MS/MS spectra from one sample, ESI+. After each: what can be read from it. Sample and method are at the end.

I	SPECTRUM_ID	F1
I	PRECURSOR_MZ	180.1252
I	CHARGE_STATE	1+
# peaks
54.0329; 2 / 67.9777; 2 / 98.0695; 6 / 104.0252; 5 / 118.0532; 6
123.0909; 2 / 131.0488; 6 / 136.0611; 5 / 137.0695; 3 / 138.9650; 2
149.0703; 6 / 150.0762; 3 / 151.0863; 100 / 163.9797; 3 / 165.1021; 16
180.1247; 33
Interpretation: Low-mass fragments fit 165.1021 C9H13N2O+, 151.0863 C8H11N2O+. Elutes at 414 s.

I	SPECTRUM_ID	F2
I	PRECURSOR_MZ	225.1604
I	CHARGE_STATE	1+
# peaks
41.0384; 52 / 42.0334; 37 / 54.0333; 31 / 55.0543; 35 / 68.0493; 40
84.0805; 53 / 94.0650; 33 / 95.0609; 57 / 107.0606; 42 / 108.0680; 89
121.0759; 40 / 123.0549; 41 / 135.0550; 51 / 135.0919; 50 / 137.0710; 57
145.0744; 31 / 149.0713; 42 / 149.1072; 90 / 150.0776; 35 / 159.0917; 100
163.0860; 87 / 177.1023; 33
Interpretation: Best ion formula, uncertain: C12H21N2O2+. This ion alone may not settle the call. Elutes at 415 s.
Peaks:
177.1023 = C10H13N2O+ loss of C2H8O
163.0860 = C9H11N2O+ loss of C3H10O
159.0917 = C10H11N2+ loss of C2H10O2
150.0776 = C8H10N2O+•
149.1072 = C9H13N2+ loss of C3H8O2
137.0710 = C7H9N2O+ loss of C5H12O
135.0919 = C8H11N2+ loss of C4H10O2
123.0549 = C6H7N2O+ loss of C6H14O
121.0759 = C7H9N2+ loss of C5H12O2
108.0680 = C6H8N2+•
107.0606 = C6H7N2+ loss of C6H14O2
95.0609 = C5H7N2+ loss of C7H14O2
94.0650 = C6H8N+ loss of C6H13NO2
84.0805 = C5H10N+ loss of C7H11NO2
68.0493 = C4H6N+ loss of C8H15NO2
55.0543 = C4H7+ loss of C8H14N2O2
54.0333 = C3H4N+ loss of C9H17NO2
42.0334 = C2H4N+ loss of C10H17NO2
41.0384 = C3H5+ loss of C9H16N2O2

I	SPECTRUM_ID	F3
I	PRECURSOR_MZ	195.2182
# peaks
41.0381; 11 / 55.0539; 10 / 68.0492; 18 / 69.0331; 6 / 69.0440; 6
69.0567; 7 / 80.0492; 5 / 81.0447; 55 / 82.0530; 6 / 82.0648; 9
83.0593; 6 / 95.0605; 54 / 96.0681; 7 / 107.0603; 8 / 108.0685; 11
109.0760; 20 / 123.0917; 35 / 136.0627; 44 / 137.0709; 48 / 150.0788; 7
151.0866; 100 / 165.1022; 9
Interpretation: No annotation. Elutes at 417 s.

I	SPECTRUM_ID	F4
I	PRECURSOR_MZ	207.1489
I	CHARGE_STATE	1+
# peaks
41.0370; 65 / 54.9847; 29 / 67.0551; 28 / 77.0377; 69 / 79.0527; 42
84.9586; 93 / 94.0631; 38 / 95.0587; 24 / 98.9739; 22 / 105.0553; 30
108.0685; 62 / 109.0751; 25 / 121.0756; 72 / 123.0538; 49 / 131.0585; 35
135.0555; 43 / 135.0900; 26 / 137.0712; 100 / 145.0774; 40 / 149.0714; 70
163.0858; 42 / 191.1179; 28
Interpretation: C12H19N2O+; most likely C12H18N2O as [M+H]+. No structure assigned. Elutes at 417 s.

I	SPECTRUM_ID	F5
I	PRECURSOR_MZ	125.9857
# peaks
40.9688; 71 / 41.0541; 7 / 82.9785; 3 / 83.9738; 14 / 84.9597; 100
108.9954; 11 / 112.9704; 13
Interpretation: Reads as inorganic or metal-containing ion. Elutes at 417 s.

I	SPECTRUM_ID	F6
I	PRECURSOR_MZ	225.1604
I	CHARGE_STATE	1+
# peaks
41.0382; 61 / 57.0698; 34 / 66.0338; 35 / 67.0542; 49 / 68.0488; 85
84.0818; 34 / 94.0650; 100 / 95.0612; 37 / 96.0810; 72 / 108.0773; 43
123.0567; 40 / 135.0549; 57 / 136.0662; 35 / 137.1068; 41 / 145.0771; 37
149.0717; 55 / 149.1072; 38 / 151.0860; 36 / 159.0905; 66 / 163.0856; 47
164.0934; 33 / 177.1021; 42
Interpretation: Best ion formula, uncertain: C12H21N2O2+. This ion alone may not settle the call. Elutes at 418 s.
Peaks:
177.1021 = C10H13N2O+ loss of C2H8O
164.0934 = C9H12N2O+•
163.0856 = C9H11N2O+ loss of C3H10O
159.0905 = C10H11N2+ loss of C2H10O2
151.0860 = C8H11N2O+ loss of C4H10O
149.1072 = C9H13N2+ loss of C3H8O2
137.1068 = C8H13N2+ loss of C4H8O2
96.0810 = C6H10N+ loss of C6H11NO2
94.0650 = C6H8N+ loss of C6H13NO2
68.0488 = C4H6N+ loss of C8H15NO2
67.0542 = C5H7+ loss of C7H14N2O2
66.0338 = C4H4N+ loss of C8H17NO2
57.0698 = C4H9+ loss of C8H12N2O2
41.0382 = C3H5+ loss of C9H16N2O2

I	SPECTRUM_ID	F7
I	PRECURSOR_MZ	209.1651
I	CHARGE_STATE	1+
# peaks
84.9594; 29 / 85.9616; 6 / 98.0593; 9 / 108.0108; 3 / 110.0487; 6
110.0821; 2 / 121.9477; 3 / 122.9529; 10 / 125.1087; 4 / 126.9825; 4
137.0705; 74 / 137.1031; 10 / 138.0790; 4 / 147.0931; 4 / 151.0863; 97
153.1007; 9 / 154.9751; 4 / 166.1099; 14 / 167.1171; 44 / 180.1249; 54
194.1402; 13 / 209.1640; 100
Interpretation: Tentatively Deoxyaspergillic acid, CCC(C)c1cnc(CC(C)C)c(=O)[nH]1 or a related isomer (C12H20N2O, [M+H]+). Elutes at 420 s.
Candidates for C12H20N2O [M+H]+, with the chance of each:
0.41 Deoxyaspergillic acid, CCC(C)c1cnc(CC(C)C)c(=O)[nH]1
0.11 5-sec-Butyl-2-isopropyl-3-methoxypyrazine, CCC(C)c1cnc(C(C)C)c(OC)n1
0.10 5-Isobutyl-2-isopropyl-3-methoxypyrazine, COc1nc(CC(C)C)cnc1C(C)C
0.05 3,6-Di-sec-butyl-2(1H)-pyrazinone, CCC(C)c1cnc(C(C)CC)c(=O)[nH]1
0.33 not listed
Peaks:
209.1640 = C12H21N2O+ (precursor)
194.1402 = C11H18N2O+•
180.1249 = C10H16N2O+•
167.1171 = C9H15N2O+ loss of C3H6
166.1099 = C9H14N2O+•
151.0863 = C8H11N2O+ loss of C4H10
137.0705 = C7H9N2O+ loss of C5H12
98.0593 = C5H8NO+ loss of C7H13N

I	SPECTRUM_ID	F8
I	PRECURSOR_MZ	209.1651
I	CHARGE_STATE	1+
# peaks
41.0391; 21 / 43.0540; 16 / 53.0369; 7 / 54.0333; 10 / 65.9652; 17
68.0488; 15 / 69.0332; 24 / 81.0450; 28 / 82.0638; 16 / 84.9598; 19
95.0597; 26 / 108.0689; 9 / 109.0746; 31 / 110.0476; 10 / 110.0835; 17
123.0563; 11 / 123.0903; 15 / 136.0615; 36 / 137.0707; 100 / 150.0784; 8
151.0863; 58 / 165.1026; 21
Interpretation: C12H21N2O+; most likely C12H20N2O as [M+H]+. No structure assigned. Likely class: Diazines. Elutes at 420 s.
Candidates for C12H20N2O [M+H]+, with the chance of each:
0.13 5-Isobutyl-2-isopropyl-3-methoxypyrazine, COc1nc(CC(C)C)cnc1C(C)C
0.08 Deoxyaspergillic acid, CCC(C)c1cnc(CC(C)C)c(=O)[nH]1
0.08 5-sec-Butyl-2-isopropyl-3-methoxypyrazine, CCC(C)c1cnc(C(C)C)c(OC)n1
0.07 3,6-Di-sec-butyl-2(1H)-pyrazinone, CCC(C)c1cnc(C(C)CC)c(=O)[nH]1
0.64 not listed
Peaks:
165.1026 = C9H13N2O+ loss of C3H8
151.0863 = C8H11N2O+ loss of C4H10
137.0707 = C7H9N2O+ loss of C5H12
95.0597 = C5H7N2+ loss of C7H14O
81.0450 = C4H5N2+ loss of C8H16O
69.0332 = C4H5O+ loss of C8H16N2
68.0488 = C4H6N+ loss of C8H15NO
54.0333 = C3H4N+ loss of C9H17NO
43.0540 = C3H7+ loss of C9H14N2O
41.0391 = C3H5+ loss of C9H16N2O

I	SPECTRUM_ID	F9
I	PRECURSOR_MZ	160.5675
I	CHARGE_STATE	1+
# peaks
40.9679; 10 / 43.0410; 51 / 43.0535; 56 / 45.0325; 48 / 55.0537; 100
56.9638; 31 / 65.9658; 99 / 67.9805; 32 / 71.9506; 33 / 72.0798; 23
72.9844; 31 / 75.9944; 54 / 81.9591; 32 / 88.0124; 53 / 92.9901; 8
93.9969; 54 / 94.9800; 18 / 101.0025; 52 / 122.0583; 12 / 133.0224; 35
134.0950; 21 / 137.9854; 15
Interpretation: Unassigned. Elutes at 420 s.

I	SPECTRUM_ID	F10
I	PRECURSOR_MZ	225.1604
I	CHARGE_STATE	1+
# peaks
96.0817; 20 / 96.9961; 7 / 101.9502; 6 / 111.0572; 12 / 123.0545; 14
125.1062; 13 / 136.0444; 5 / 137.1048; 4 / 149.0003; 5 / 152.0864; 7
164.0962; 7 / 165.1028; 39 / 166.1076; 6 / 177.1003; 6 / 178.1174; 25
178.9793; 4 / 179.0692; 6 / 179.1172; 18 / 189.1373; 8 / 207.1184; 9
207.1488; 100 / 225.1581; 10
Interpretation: Best ion formula, uncertain: C12H21N2O2+. This scan alone may not settle the call. Elutes at 421 s.
Peaks:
225.1581 = C12H21N2O2+ (precursor)
207.1488 = C12H19N2O+ loss of H2O
189.1373 = C12H17N2+ loss of 2 H2O
179.1172 = C10H15N2O+ loss of C2H6O
165.1028 = C9H13N2O+ loss of C3H8O
125.1062 = C7H13N2+ loss of C5H8O2
123.0545 = C6H7N2O+ loss of C6H14O

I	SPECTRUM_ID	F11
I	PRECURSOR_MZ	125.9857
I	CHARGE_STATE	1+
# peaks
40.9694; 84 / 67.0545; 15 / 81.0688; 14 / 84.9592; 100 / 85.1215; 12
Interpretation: Reads as inorganic or metal-containing ion. This scan alone may not settle the call. Elutes at 422 s.

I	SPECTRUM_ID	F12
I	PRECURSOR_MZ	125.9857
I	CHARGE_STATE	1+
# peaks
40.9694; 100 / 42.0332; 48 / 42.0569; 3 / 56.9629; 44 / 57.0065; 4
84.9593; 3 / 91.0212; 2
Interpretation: Reads as inorganic or metal-containing ion. This scan alone may not settle the call. Elutes at 422 s.

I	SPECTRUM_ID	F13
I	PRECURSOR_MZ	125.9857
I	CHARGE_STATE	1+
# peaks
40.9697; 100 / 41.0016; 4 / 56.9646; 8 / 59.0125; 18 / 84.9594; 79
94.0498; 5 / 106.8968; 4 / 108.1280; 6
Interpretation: Reads as inorganic or metal-containing ion. Elutes at 423 s.

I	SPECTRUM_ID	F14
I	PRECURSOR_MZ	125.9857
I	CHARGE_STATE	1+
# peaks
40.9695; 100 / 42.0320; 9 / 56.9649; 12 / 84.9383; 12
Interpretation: Reads as inorganic or metal-containing ion. This scan alone may not settle the call. Elutes at 423 s.

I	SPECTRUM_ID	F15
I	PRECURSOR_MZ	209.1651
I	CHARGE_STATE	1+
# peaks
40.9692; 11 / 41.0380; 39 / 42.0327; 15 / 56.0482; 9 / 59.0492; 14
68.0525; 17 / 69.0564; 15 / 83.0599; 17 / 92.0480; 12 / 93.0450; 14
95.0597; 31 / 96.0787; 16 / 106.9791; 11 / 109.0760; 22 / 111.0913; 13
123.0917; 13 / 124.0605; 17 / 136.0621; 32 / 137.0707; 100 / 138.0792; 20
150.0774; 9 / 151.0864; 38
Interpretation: Best ion formula, uncertain: C12H21N2O+. Elutes at 424 s.
Candidates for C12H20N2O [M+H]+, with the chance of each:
0.15 5-Isobutyl-2-isopropyl-3-methoxypyrazine, COc1nc(CC(C)C)cnc1C(C)C
0.11 5-sec-Butyl-2-isopropyl-3-methoxypyrazine, CCC(C)c1cnc(C(C)C)c(OC)n1
0.04 3,6-Di-sec-butyl-2(1H)-pyrazinone, CCC(C)c1cnc(C(C)CC)c(=O)[nH]1
0.70 not listed
Peaks:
151.0864 = C8H11N2O+ loss of C4H10
138.0792 = C7H10N2O+•
137.0707 = C7H9N2O+ loss of C5H12
123.0917 = C7H11N2+ loss of C5H10O
111.0913 = C6H11N2+ loss of C6H10O
109.0760 = C6H9N2+ loss of C6H12O
95.0597 = C5H7N2+ loss of C7H14O
93.0450 = C5H5N2+ loss of C7H16O
83.0599 = C4H7N2+ loss of C8H14O
59.0492 = C3H7O+ loss of C9H14N2
41.0380 = C3H5+ loss of C9H16N2O

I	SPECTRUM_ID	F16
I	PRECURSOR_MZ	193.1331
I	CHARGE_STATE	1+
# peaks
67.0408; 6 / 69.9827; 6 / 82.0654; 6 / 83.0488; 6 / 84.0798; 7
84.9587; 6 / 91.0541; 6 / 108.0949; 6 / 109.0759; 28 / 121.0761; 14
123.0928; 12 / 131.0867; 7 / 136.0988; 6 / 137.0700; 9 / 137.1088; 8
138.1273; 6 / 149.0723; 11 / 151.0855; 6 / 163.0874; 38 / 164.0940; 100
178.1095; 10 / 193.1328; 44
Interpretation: C11H17N2O+; most likely C11H16N2O as [M+H]+. No structure assigned. Elutes at 425 s.
Candidates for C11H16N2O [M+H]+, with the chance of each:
0.14 Le-pyrrolopyrazine C, CCC(C)c1ncc2n(c1=O)CCC2
0.03 6-butan-2-yl-3,4-dihydro-2H-pyrido[3,2-b][1,4]oxazine, CCC(C)c1ccc2c(n1)NCCO2
0.83 not listed
Peaks:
193.1328 = C11H17N2O+ (precursor)
178.1095 = C10H14N2O+•
164.0940 = C9H12N2O+•
151.0855 = C8H11N2O+ loss of C3H6
138.1273 = C9H16N+ loss of C2HNO
137.0700 = C7H9N2O+ loss of C4H8
121.0761 = C7H9N2+ loss of C4H8O
109.0759 = C6H9N2+ loss of C5H8O
91.0541 = C7H7+ loss of C4H10N2O
84.0798 = C5H10N+ loss of C6H7NO
83.0488 = C5H7O+ loss of C6H10N2
82.0654 = C5H8N+ loss of C6H9NO

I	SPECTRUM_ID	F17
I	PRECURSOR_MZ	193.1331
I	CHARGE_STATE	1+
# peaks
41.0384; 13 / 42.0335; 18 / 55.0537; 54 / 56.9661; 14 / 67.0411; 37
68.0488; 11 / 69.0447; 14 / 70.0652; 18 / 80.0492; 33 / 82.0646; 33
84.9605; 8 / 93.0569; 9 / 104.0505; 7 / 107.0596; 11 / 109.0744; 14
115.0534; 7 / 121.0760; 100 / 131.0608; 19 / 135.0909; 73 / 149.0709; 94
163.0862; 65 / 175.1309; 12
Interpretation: [M+H]+ of C11H16N2O; best candidate, uncertain: Le-pyrrolopyrazine C, CCC(C)c1ncc2n(c1=O)CCC2. Elutes at 425 s.
Candidates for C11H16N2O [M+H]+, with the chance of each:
0.65 Le-pyrrolopyrazine C, CCC(C)c1ncc2n(c1=O)CCC2
0.35 not listed
Peaks:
163.0862 = C9H11N2O+ loss of C2H6
149.0709 = C8H9N2O+ loss of C3H8
135.0909 = C8H11N2+ loss of C3H6O
131.0608 = C8H7N2+ loss of C3H10O
121.0760 = C7H9N2+ loss of C4H8O
115.0534 = C9H7+ loss of C2H10N2O
107.0596 = C6H7N2+ loss of C5H10O
82.0646 = C5H8N+ loss of C6H9NO
80.0492 = C5H6N+ loss of C6H11NO
70.0652 = C4H8N+ loss of C7H9NO
69.0447 = C3H5N2+ loss of C8H12O
68.0488 = C4H6N+ loss of C7H11NO
55.0537 = C4H7+ loss of C7H10N2O
42.0335 = C2H4N+ loss of C9H13NO
41.0384 = C3H5+ loss of C8H12N2O

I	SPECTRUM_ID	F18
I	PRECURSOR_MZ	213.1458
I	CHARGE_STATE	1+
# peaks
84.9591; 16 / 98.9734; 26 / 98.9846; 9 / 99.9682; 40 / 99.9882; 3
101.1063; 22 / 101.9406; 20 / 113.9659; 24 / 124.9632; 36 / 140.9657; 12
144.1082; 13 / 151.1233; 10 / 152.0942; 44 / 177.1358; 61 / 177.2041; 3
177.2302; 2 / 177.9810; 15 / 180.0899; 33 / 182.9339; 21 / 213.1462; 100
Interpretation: Low-mass fragments fit 151.1233 C9H15N2+. Elutes at 425 s.

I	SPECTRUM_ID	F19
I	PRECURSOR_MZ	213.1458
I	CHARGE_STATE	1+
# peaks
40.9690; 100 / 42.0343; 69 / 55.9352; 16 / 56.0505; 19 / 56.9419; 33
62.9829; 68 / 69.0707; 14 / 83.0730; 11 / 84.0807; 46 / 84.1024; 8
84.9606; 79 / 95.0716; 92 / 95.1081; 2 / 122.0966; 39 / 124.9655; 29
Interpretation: Unknown. Elutes at 425 s.

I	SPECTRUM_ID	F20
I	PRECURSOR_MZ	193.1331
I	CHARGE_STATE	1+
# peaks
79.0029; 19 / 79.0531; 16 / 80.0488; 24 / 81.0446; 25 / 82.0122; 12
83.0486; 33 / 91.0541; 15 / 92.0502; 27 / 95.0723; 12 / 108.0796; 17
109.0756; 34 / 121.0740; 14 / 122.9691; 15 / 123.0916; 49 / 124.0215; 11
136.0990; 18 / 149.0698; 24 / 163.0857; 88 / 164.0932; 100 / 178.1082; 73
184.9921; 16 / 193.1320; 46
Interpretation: C11H17N2O+; most likely C11H16N2O as [M+H]+. No structure assigned. Elutes at 426 s.
Peaks:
193.1320 = C11H17N2O+ (precursor)
164.0932 = C9H12N2O+•
163.0857 = C9H11N2O+ loss of C2H6
149.0698 = C8H9N2O+ loss of C3H8
136.0990 = C8H12N2+•
123.0916 = C7H11N2+ loss of C4H6O
109.0756 = C6H9N2+ loss of C5H8O
108.0796 = C7H10N+ loss of C4H7NO
92.0502 = C6H6N+ loss of C5H11NO
91.0541 = C7H7+ loss of C4H10N2O
83.0486 = C5H7O+ loss of C6H10N2
81.0446 = C4H5N2+ loss of C7H12O
80.0488 = C5H6N+ loss of C6H11NO
79.0531 = C6H7+ loss of C5H10N2O

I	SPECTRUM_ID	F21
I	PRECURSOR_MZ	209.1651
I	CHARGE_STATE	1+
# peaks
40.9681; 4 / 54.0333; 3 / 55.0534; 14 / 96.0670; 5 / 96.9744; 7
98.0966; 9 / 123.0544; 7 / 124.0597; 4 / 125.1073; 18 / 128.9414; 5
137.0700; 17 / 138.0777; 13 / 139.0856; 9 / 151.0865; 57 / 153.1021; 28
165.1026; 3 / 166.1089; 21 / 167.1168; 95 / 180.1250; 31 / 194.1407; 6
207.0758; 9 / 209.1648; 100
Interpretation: Tentatively Deoxyaspergillic acid, CCC(C)c1cnc(CC(C)C)c(=O)[nH]1 or a related isomer (C12H20N2O, [M+H]+). Likely class: Diazines. Elutes at 426 s.
Candidates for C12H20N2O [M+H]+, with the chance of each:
0.41 Deoxyaspergillic acid, CCC(C)c1cnc(CC(C)C)c(=O)[nH]1
0.11 5-sec-Butyl-2-isopropyl-3-methoxypyrazine, CCC(C)c1cnc(C(C)C)c(OC)n1
0.10 5-Isobutyl-2-isopropyl-3-methoxypyrazine, COc1nc(CC(C)C)cnc1C(C)C
0.05 3,6-Di-sec-butyl-2(1H)-pyrazinone, CCC(C)c1cnc(C(C)CC)c(=O)[nH]1
0.33 not listed
Peaks:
209.1648 = C12H21N2O+ (precursor)
180.1250 = C10H16N2O+•
167.1168 = C9H15N2O+ loss of C3H6
166.1089 = C9H14N2O+•
153.1021 = C8H13N2O+ loss of C4H8
151.0865 = C8H11N2O+ loss of C4H10
139.0856 = C7H11N2O+ loss of C5H10
138.0777 = C7H10N2O+•
137.0700 = C7H9N2O+ loss of C5H12
125.1073 = C7H13N2+ loss of C5H8O
123.0544 = C6H7N2O+ loss of C6H14
98.0966 = C6H12N+ loss of C6H9NO
55.0534 = C4H7+ loss of C8H14N2O

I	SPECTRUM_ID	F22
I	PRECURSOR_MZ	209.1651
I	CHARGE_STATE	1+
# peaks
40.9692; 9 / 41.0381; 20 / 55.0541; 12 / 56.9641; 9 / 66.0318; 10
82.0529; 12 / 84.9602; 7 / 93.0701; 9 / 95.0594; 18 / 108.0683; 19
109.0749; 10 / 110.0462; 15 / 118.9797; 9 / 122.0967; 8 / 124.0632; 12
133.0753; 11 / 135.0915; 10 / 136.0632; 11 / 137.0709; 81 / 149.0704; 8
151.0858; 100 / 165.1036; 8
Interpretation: Best ion formula, uncertain: C12H21N2O+. Elutes at 427 s.
Candidates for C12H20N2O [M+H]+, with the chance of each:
0.15 5-Isobutyl-2-isopropyl-3-methoxypyrazine, COc1nc(CC(C)C)cnc1C(C)C
0.12 Deoxyaspergillic acid, CCC(C)c1cnc(CC(C)C)c(=O)[nH]1
0.09 5-sec-Butyl-2-isopropyl-3-methoxypyrazine, CCC(C)c1cnc(C(C)C)c(OC)n1
0.64 not listed
Peaks:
151.0858 = C8H11N2O+ loss of C4H10
137.0709 = C7H9N2O+ loss of C5H12
135.0915 = C8H11N2+ loss of C4H10O
124.0632 = C6H8N2O+•
122.0967 = C8H12N+ loss of C4H9NO
110.0462 = C5H6N2O+•
109.0749 = C6H9N2+ loss of C6H12O
108.0683 = C6H8N2+•
95.0594 = C5H7N2+ loss of C7H14O
93.0701 = C7H9+ loss of C5H12N2O
55.0541 = C4H7+ loss of C8H14N2O
41.0381 = C3H5+ loss of C9H16N2O

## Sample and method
Organism or sample type: Aspergillus section Flavi
Acquired on: Agilent Quadrupole Time-of-Flight LC/MS
Time: 7 days
Extract: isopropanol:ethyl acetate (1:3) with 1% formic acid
Material: agar culture plugs
Medium: Czapek yeast agar (CYA)
Title: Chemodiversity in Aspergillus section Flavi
